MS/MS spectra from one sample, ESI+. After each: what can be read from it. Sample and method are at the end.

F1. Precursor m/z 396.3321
57.0704	19	C4H9+
71.0857	20	C5H11+
73.0650	8	C4H9O+
85.1012	23	C6H13+
89.0597	100	C4H9O2+
106.9856	6
133.0860	42	C6H13O3+
239.1490	19	C10H23O6+
263.3046	6
327.3113	6
357.1468	13
379.3051	18	C20H43O6+
Call: Tentatively 2-[2-[2-[2-(2-decoxyethoxy)ethoxy]ethoxy]ethoxy]ethanol, CCCCCCCCCCOCCOCCOCCOCCOCCO or a related isomer (C20H42O6, [M+NH4]+). Class: Organooxygen compounds. It comes off at 324 s.
Possible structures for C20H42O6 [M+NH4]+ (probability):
- 2-[2-[2-[2-(2-decoxyethoxy)ethoxy]ethoxy]ethoxy]ethanol, CCCCCCCCCCOCCOCCOCCOCCOCCO: 0.51
- CCCCC(C)CCCCOCCOCCOCCOCCOCCO: 0.06
- CCCCCCC(C)CCOCCOCCOCCOCCOCCO: 0.05
- CC(C)CCCCCCCOCCOCCOCCOCCOCCO: 0.04
- CCCCCC(C)CCCOCCOCCOCCOCCOCCO: 0.04
- not listed: 0.30

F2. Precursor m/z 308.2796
57.0704	29	C4H9+
67.0545	7	C5H7+
71.0858	33	C5H11+
79.0544	8	C6H7+
83.0857	13	C6H11+
85.1013	25	C6H13+
89.0598	100
90.9767	21
91.8870	10
91.8895	14
93.0698	8	C7H9+
97.1012	8	C7H13+
109.1012	10	C8H13+
133.0863	21
151.0967	64	C6H15O4+
165.0912	21
179.1070	16
193.1228	13
273.1858	8
279.0574	8
291.1954	41
291.2526	15	C16H35O4+
Call: Tentatively 2-[2-(2-decoxyethoxy)ethoxy]ethanol, CCCCCCCCCCOCCOCCOCCO or a related isomer (C16H34O4, [M+NH4]+). Class: Organooxygen compounds. It comes off at 325 s.
Possible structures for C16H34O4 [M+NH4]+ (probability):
- 2-[2-(2-decoxyethoxy)ethoxy]ethanol, CCCCCCCCCCOCCOCCOCCO: 0.38
- 2-[2-[2-(7-methylnonoxy)ethoxy]ethoxy]ethanol, CCC(C)CCCCCCOCCOCCOCCO: 0.04
- 2-[2-[2-(8-methylnonoxy)ethoxy]ethoxy]ethanol, CC(C)CCCCCCCOCCOCCOCCO: 0.04
- not listed: 0.54

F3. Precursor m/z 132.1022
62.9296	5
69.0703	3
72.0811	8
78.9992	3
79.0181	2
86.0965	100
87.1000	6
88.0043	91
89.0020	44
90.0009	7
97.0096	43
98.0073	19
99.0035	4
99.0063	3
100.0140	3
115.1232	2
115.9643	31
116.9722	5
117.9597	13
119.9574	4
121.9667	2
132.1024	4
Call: Likely formula C6H13NO2 ([M+H]+, ion C6H14NO2+). Some main peaks are unassigned, so the spectrum may be mixed. It comes off at 340 s.

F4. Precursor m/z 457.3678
57.0703	11	C4H9+
71.0858	14	C5H11+
81.0701	19	C6H9+
85.1013	14	C6H13+
89.0598	41
91.8885	19
95.0855	21	C7H11+
107.0855	19	C8H11+
109.1013	21	C8H13+
121.0650	36	C8H9O+
121.1012	24	C9H13+
133.0863	22
135.1171	15	C10H15+
149.0962	10	C10H13O+
165.0912	100	C10H13O2+
175.1484	13	C13H19+
177.1642	11	C13H21+
184.8895	11
189.1636	17	C14H21+
191.1797	14	C14H23+
315.1801	34
457.3673	95	C30H49O3+ (precursor)
Call: [M+H]+ of C30H48O3; probably Oleanolic acid, CC1(C)CCC2(C(=O)O)CCC3(C)C(=CCC4C5(C)CCC(O)C(C)(C)C5CCC43C)C2C1 or a near isomer. It comes off at 354 s.
Possible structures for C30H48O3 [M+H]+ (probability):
- Oleanolic acid, CC1(C)CCC2(C(=O)O)CCC3(C)C(=CCC4C5(C)CCC(O)C(C)(C)C5CCC43C)C2C1: 0.27
- Ursolic acid, CC1CCC2(C(=O)O)CCC3(C)C(=CCC4C5(C)CCC(O)C(C)(C)C5CCC43C)C2C1C: 0.14
- Katonic acid, CC1(C(=O)O)CCC2(C)CCC3(C)C(=CCC4C5(C)CCC(O)C(C)(C)C5CCC43C)C2C1: 0.12
- Betulinic Acid, C=C(C)C1CCC2(C(=O)O)CCC3(C)C(CCC4C5(C)CCC(O)C(C)(C)C5CCC43C)C12: 0.08
- Beta-Boswellic acid, CC1CCC2(C)CCC3(C)C(=CCC4C5(C)CCC(O)C(C)(C(=O)O)C5CCC43C)C2C1C: 0.05
- not listed: 0.34

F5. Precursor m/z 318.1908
57.0703	67	C4H9+
69.0701	60	C5H9+
71.0859	100	C5H11+
81.0700	56	C6H9+
83.0856	48	C6H11+
85.1012	65	C6H13+
89.0597	54	C4H9O2+
95.0855	72	C7H11+
97.0648	85	C6H9O+
97.1012	39	C7H13+
99.0440	85	C5H7O2+
101.0597	64	C5H9O2+
109.1013	46	C8H13+
111.0804	62	C7H11O+
113.0597	36	C6H9O2+
115.0756	49	C6H11O2+
123.0806	57	C8H11O+
135.1169	71	C10H15+
149.1326	42	C11H17+
247.2417	84
265.2524	98
283.2628	60
Call: Likely formula C15H24O6 ([M+NH4]+, ion C15H28NO6+). This scan alone may not settle the call. It comes off at 356 s.

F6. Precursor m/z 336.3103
55.0547	9	C4H7+
57.0704	33	C4H9+
59.9011	7
64.9778	16
67.0546	8	C5H7+
69.0702	9	C5H9+
71.0859	24	C5H11+
85.1012	21	C6H13+
89.0598	100
90.9767	19
91.8875	9
91.8899	7
95.0856	9	C7H11+
97.0647	10	C6H9O+
109.1015	9	C8H13+
133.0864	27
151.0968	65	C6H15O4+
158.9639	9
200.8627	8
226.9524	7
282.8176	7
309.7312	7
Call: [M+NH4]+ of C18H38O4; probably Triethylene Glycol Monododecyl Ether, CCCCCCCCCCCCOCCOCCOCCO or a near isomer. Class: Organooxygen compounds. It comes off at 370 s.
Possible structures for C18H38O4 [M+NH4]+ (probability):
- Triethylene Glycol Monododecyl Ether, CCCCCCCCCCCCOCCOCCOCCO: 0.75
- 2-[2-[2-(10-methylundecoxy)ethoxy]ethoxy]ethanol, CC(C)CCCCCCCCCOCCOCCOCCO: 0.03
- not listed: 0.22

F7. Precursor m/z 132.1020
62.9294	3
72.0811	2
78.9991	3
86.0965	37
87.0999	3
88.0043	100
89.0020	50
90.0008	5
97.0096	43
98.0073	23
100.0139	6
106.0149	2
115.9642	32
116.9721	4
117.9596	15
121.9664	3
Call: Composition C6H14NO2+; not identified further. Some main peaks are unassigned, so the spectrum may be mixed. It comes off at 377 s.

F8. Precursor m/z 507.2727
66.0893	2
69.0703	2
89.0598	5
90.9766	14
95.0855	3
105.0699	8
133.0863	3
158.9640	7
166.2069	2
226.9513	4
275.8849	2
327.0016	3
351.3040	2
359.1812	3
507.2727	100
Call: Composition C29H40NaO6+; not identified further. This ion alone may not settle the call. It comes off at 378 s.

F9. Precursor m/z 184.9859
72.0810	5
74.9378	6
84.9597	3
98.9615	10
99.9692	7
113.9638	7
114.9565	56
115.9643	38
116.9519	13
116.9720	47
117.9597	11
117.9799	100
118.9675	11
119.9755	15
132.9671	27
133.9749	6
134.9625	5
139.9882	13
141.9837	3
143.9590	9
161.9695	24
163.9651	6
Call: Likely inorganic or metal-containing ion. It comes off at 384 s.

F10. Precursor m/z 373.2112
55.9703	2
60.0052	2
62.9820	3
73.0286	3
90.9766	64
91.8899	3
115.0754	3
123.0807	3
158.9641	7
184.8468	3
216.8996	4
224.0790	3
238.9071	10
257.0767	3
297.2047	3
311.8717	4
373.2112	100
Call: Low-mass fragments fit 123.0807 C8H11O+, 115.0754 C6H11O2+. It comes off at 395 s.

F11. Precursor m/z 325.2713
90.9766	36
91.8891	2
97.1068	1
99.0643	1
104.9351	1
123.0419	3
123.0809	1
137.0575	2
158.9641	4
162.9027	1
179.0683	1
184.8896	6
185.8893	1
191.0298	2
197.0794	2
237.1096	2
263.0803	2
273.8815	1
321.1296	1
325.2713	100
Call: Composition C18H38NaO3+; not identified further. This ion alone may not settle the call. It comes off at 408 s.

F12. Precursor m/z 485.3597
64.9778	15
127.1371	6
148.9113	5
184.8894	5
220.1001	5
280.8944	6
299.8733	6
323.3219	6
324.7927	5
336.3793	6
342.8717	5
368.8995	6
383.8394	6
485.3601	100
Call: Composition C29H50NaO4+; not identified further. This ion alone may not settle the call. It comes off at 409 s.

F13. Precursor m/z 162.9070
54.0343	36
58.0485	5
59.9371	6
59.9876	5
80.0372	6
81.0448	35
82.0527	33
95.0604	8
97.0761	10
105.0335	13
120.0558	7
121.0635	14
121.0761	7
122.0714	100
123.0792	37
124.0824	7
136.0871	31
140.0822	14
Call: Not annotated. It comes off at 411 s.

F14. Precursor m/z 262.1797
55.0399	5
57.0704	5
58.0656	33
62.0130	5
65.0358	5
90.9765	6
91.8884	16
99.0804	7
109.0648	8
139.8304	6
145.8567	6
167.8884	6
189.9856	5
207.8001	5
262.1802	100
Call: Composition C16H24NO2+; not identified further. This scan alone may not settle the call. It comes off at 426 s.

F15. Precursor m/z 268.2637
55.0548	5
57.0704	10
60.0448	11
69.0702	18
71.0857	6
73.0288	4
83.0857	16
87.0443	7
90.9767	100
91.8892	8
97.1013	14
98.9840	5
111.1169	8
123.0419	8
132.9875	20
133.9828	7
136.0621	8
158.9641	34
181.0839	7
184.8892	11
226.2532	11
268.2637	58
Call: Ion formula probably C17H34NO+. Some main peaks are unassigned, so the spectrum may be mixed. It comes off at 432 s.
